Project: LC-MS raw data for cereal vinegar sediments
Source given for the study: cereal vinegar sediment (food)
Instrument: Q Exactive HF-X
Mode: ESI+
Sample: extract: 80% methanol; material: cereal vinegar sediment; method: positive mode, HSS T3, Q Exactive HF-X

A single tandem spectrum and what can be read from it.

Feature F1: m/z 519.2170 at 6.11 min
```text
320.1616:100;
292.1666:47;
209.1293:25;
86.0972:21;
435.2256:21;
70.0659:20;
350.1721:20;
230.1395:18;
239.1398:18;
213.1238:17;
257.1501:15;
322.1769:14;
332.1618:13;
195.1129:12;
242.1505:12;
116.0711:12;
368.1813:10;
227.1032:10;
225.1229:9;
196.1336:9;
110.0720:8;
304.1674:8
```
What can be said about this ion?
Mass differences fit C12H20O10 to 195.1129. By mass alone: 116.0711 C5H10NO2+, 110.0720 C5H8N3+, 86.0972 C5H12N+, 70.0659 C4H8N+. Formula: undetermined. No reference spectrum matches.
